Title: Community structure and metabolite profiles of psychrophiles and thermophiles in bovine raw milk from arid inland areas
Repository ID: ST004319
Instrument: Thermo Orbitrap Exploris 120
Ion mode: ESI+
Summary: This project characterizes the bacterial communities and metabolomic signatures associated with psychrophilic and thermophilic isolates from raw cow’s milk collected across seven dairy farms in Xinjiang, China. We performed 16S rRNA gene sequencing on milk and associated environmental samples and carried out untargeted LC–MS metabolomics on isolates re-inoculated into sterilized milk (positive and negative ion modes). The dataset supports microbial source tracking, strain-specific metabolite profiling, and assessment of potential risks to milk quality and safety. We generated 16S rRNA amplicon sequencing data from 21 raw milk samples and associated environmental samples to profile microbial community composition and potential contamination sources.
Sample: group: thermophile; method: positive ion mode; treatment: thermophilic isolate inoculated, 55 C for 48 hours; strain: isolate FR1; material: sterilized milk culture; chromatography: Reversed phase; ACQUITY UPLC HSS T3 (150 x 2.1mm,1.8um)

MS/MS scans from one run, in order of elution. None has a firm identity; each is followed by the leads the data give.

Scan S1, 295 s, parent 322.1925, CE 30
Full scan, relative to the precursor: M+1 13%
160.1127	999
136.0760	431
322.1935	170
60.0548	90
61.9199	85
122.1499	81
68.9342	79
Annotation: Best ion formula, uncertain: C20H24N3O+. Estimated probability 0.82.
Fragment ions: 136.0760: C8H10NO+ | 160.1127: C11H14N+ | 322.1935: C20H24N3O+ (precursor)

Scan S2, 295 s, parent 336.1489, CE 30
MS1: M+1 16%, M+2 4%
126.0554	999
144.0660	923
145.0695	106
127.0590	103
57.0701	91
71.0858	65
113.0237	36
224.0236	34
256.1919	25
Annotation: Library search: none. Tentative formulas, best first: C14H26NO6S+ 0.79. Top candidate: [M+H]+ of C14H25NO6S. Assuming C14H26NO6S+: peaks explained: 144.0660 C6H10NO3+, 126.0554 C6H8NO2+, 71.0858 C5H11+, 57.0701 C4H9+.

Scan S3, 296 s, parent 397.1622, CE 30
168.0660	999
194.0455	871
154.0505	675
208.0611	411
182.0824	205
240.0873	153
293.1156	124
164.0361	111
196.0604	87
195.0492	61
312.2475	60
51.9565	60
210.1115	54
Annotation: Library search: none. No confident formula. Low-mass fragments fit 168.0660 C8H10NO3+, 154.0505 C7H8NO3+.

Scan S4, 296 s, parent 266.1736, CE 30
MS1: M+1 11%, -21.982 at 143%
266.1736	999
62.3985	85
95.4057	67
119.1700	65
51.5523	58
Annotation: Ion formula C13H25NNaO3+; adduct and structure open. Another ion of the same compound would help confirm this.

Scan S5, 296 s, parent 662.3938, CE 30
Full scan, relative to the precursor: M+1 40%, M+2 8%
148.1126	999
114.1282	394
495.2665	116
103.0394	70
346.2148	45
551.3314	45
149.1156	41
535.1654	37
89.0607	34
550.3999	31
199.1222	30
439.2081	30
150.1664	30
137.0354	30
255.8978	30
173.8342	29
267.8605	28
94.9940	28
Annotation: [M+H]+ of C37H51N5O6; a weak lead is CCC(C)C1NC(=O)C2C(CCN2C(=O)C(CC(C)C)NC(=O)C(Cc2ccccc2)N(C)C)Oc2ccc(c(OC)c2)C=CNC1=O or something close to it. Class: Carboxylic acids and derivatives. Estimated probability 0.52.
Fragment ions: 103.0394: C4H7O3+ | 114.1282: C7H16N+ | 148.1126: C10H14N+

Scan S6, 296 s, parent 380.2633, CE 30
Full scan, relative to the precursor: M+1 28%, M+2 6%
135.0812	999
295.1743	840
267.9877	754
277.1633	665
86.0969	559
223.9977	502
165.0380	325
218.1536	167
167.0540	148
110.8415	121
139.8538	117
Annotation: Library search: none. No confident formula. Low-mass fragments fit 135.0812 C9H11O+, 86.0969 C5H12N+. Often a marker: 86.0969 (leucine or isoleucine immonium); isomers are possible.

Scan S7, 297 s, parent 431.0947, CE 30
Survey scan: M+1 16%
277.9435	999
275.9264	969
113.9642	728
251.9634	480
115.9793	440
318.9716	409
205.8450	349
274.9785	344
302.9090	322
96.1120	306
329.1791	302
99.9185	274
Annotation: Reads as inorganic or metal-containing ion. Estimated probability 0.65.

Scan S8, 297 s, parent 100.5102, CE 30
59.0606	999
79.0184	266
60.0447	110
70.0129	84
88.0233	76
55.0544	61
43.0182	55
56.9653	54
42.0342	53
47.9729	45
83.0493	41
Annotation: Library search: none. No confident formula. The spectrum may be mixed.

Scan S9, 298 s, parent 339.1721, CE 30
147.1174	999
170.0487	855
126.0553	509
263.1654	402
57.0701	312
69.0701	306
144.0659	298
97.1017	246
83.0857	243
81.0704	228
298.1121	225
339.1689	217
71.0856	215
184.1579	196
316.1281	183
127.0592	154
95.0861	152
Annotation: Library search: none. No confident formula. Low-mass fragments fit 147.1174 C11H15+, 144.0659 C6H10NO3+, 126.0553 C6H8NO2+, 97.1017 C7H13+, 95.0861 C7H11+, 83.0857 C6H11+, 81.0704 C6H9+, 71.0856 C5H11+, 69.0701 C5H9+, 57.0701 C4H9+. The spectrum may be mixed.

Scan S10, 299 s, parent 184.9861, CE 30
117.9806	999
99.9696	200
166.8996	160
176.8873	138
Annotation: Reads as inorganic or metal-containing ion. Estimated probability 0.65. The spectrum may be mixed.

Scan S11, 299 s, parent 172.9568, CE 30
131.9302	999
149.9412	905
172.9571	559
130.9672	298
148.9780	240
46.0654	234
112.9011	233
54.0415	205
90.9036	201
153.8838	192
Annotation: Reads as inorganic or metal-containing ion. Estimated probability 0.80. The spectrum may be mixed.

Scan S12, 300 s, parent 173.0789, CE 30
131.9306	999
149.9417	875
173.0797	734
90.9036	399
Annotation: Reads as inorganic or metal-containing ion. Estimated probability 0.80. The spectrum may be mixed.

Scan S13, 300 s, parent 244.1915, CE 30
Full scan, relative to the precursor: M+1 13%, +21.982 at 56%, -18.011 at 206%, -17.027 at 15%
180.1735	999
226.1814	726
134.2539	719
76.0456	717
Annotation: Ion formula C13H26NO3+; adduct and structure open.

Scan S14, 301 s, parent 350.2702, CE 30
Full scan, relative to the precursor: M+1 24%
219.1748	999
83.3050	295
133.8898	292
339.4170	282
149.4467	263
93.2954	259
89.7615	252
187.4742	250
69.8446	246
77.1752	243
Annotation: Ion formula C21H36NO3+; adduct and structure open. Some main peaks are unassigned, so the spectrum may be mixed.

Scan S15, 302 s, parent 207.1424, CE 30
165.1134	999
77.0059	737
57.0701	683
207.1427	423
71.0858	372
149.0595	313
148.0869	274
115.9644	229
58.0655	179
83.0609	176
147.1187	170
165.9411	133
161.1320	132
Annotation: Best ion formula, uncertain: C10H23O2S+. The call may need more than this one scan. The spectrum may be mixed.
